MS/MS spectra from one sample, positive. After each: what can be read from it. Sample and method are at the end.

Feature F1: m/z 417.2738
strong (>30%): 177.0881 [C6H13N2O4+] 165.0906 [C10H13O2+] 337.2012 137.0617 357.2397 [C18H33N2O5+ (loss of CH4N2O)] 191.1061 [C12H15O2+] 315.2292 [C16H31N2O4+] 415.2355 356.2221 313.2128 [C16H29N2O4+] 358.2382 359.2591 147.1166 [C11H15+]
medium (5-30%): 317.2421 [C16H33N2O4+] 151.0741 363.2127 145.0940 91.0550 [C7H7+] 295.1517 [C16H23O5+] 95.0834 359.1686 135.1191 205.1232 [C13H17O2+] 193.0677 163.0777 355.2141 401.2673 136.0829
-> Tentative composition C19H37N4O6+. The call may need more than this one scan. Confidence 0.57. Eluted at 461 s.

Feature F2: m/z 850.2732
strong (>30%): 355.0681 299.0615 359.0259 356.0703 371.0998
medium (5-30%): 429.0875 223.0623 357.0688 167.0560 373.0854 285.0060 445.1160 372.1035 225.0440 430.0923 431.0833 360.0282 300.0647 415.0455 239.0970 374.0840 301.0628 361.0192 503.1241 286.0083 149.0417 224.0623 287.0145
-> Reads as siloxane background ion. Confidence 0.95. Eluted at 972 s.

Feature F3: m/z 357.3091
strong (>30%): 109.1004 [C8H13+] 95.0852 [C7H11+] 93.0697 [C7H9+] 121.0992 [C9H13+] 107.0846 [C8H11+] 135.1156 [C10H15+]
medium (5-30%): 123.1166 [C9H15+] 81.0681 [C6H9+] 149.1321 [C11H17+] 205.1952 261.2504 [C14H33N2O2+ (loss of C6H8O)] 97.1013 [C7H13+] 137.1317 [C10H17+] 91.0526 [C7H7+] 280.2747 79.0550 [C6H7+] 79.0397 [C2H7O3+] 110.1035 148.1245 83.0860 [C6H11+] 95.0497 [C6H7O+] 279.2695 [C19H35O+ (loss of CH6N2O2)] 138.0693 96.0860 99.0744
-> Tentative composition C20H41N2O3+. The call may need more than this one scan. Confidence 0.51. Eluted at 621 s.
Structure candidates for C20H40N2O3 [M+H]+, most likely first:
  carboxymethyl-dimethyl-[3-(tridecanoylamino)propyl]azanium, CCCCCCCCCCCCC(=O)NCCC[N+](C)(C)CC(=O)[O-], p=0.15
  2,5-diaminopentanoic acid pentadecanoic acid, CCCCCCCCCCCCCCC(=O)NC(CCCN)C(=O)O, p=0.10
  none of these, p=0.75

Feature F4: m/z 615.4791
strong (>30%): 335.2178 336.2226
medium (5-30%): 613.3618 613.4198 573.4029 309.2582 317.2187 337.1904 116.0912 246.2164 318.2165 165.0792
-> Tentative composition C39H65O5+. Eluted at 775 s.

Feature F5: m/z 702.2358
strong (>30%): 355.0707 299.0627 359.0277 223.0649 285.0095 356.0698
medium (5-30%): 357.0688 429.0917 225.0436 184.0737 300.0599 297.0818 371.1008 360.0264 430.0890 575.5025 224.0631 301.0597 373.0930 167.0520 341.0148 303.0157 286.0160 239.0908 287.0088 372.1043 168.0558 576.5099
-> Reads as siloxane background ion. Confidence 0.95. Eluted at 865 s.

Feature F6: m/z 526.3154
strong (>30%): 133.0855 177.1122 144.0761
medium (5-30%): 166.0900 221.1382 251.0812 277.0968 89.0590 210.1168 240.1115 233.0680 437.2376 174.0734 [C5H13NNaO4+] 481.2652 283.1748
-> Likely formula C29H45NO6 ([M+Na]+, ion C29H45NNaO6+). Class: Steroids and steroid derivatives. Another ion of the same compound would help confirm this. Confidence 0.86. Eluted at 192 s.

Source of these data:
Source: Homo sapiens and Solanum lycopersicum mixture
MS platform: maXis
Study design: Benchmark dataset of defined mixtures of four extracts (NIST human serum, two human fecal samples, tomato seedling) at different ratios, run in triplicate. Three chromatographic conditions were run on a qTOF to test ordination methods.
Serum percent: 0
Extract: 70/30 methanol/water, SPE Oasis HLB
Material: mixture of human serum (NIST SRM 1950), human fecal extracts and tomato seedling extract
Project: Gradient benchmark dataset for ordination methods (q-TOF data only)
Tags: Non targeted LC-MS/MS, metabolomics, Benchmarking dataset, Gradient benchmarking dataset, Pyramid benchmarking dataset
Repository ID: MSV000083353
